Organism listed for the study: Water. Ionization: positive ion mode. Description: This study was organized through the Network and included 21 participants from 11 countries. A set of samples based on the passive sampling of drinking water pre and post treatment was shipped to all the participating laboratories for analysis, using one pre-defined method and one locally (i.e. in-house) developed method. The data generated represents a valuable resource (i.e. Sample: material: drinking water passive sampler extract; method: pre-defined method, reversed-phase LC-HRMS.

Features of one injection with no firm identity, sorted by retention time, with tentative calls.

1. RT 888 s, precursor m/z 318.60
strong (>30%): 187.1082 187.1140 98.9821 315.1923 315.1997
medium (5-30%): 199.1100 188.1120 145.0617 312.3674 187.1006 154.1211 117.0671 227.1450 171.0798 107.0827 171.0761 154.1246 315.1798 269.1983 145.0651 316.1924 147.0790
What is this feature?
No confident formula. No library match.

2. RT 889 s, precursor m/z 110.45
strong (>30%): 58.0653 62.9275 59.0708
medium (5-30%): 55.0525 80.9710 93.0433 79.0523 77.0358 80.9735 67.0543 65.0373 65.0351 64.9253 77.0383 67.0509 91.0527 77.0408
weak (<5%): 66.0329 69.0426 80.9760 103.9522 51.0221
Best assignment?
No confident formula. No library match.

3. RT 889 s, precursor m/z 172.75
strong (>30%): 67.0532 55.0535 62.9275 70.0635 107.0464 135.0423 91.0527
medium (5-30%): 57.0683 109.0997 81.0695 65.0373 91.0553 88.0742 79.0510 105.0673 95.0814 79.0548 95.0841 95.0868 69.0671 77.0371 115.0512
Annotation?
No confident formula. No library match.

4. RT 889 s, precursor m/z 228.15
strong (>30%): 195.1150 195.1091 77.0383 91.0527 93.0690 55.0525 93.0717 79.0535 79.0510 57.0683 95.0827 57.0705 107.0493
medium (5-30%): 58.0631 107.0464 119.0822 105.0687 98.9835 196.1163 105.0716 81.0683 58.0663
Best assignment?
Fragments with one fitting formula: 77.0383 C6H5+. No confident formula. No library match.

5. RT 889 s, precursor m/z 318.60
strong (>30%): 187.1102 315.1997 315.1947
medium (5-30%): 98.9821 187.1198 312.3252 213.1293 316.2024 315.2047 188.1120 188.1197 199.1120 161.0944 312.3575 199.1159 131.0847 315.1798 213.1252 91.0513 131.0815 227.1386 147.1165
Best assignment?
No confident formula. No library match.

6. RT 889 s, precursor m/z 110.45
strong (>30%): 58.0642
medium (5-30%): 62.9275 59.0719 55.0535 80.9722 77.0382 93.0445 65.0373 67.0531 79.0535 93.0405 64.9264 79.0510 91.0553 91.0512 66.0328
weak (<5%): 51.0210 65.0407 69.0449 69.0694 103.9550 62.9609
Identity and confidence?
No confident formula. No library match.

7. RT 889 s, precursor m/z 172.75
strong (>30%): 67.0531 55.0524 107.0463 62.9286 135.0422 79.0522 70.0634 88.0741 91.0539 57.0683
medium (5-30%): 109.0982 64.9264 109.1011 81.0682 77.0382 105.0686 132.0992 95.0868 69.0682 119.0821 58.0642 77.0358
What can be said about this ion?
No confident formula. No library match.

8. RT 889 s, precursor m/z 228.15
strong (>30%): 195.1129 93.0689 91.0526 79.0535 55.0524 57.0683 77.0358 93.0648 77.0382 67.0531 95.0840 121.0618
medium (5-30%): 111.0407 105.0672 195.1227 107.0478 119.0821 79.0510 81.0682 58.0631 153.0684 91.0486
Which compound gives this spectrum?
Fragments with one fitting formula: 77.0382 C6H5+. No confident formula. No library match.

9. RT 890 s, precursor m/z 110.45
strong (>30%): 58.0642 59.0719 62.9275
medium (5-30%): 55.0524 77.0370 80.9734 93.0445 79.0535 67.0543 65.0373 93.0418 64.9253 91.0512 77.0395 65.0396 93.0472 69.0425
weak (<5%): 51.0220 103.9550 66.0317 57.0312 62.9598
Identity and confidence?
No confident formula. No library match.

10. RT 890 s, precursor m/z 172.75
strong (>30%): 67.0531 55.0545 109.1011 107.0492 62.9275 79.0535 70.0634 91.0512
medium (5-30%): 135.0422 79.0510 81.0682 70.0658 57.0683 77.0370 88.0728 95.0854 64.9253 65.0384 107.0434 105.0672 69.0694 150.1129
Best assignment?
No confident formula. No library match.

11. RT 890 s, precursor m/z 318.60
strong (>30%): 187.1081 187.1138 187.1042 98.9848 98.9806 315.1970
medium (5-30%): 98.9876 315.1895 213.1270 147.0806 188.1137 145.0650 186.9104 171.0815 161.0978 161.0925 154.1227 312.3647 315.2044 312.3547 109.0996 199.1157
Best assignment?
No confident formula. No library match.

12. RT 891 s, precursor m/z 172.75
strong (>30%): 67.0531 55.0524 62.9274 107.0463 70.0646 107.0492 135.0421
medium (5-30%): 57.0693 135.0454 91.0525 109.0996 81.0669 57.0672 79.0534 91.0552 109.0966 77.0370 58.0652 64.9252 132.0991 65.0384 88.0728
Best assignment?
No confident formula. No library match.

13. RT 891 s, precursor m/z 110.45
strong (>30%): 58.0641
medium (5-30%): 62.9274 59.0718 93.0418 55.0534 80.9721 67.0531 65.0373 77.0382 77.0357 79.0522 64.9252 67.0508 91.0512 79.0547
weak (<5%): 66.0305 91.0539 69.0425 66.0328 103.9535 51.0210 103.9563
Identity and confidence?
No confident formula. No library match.

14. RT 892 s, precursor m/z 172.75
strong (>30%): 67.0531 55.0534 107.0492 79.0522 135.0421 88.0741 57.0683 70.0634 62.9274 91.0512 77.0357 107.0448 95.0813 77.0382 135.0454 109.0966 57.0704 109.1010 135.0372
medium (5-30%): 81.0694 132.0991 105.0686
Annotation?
No confident formula. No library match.

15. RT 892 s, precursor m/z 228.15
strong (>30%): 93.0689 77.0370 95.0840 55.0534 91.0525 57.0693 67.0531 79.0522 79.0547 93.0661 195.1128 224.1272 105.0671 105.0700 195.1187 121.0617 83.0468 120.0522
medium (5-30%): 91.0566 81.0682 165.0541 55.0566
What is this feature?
Fragments with one fitting formula: 105.0700 C8H9+, 79.0547 C6H7+. No confident formula. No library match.

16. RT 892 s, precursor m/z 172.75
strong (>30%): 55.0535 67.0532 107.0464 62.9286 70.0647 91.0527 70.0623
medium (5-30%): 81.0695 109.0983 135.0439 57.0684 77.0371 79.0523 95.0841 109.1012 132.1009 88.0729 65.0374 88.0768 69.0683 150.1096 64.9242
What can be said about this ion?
No confident formula. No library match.

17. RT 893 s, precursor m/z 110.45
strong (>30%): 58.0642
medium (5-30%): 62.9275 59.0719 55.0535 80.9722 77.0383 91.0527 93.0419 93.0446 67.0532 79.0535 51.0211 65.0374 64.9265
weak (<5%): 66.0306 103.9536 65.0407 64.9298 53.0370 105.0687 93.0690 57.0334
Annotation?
No confident formula. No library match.

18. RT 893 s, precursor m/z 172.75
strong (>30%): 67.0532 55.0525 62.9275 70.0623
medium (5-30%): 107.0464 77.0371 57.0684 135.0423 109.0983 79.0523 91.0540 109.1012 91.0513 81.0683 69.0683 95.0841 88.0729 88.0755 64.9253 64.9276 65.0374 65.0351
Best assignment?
No confident formula. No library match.

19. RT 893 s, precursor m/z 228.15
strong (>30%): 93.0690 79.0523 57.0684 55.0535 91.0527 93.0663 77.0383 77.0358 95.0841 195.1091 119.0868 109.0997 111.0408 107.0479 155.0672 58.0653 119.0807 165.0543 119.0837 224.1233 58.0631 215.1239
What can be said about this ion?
Fragments with one fitting formula: 77.0383 C6H5+, 58.0653 C3H8N+. No confident formula. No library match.

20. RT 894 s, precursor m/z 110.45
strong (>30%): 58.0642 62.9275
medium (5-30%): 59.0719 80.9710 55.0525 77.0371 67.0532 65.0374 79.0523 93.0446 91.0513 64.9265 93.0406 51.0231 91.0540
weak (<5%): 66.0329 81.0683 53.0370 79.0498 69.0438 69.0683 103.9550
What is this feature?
No confident formula. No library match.

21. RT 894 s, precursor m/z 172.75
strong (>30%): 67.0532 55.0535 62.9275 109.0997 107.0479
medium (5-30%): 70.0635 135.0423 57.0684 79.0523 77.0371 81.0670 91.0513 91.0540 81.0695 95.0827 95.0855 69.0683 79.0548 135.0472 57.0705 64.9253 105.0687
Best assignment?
No confident formula. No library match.

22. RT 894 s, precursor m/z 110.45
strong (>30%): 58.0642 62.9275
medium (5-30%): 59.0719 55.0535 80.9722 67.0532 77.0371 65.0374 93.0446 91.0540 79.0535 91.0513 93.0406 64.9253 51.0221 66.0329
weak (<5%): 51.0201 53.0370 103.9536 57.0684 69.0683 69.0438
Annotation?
No confident formula. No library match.
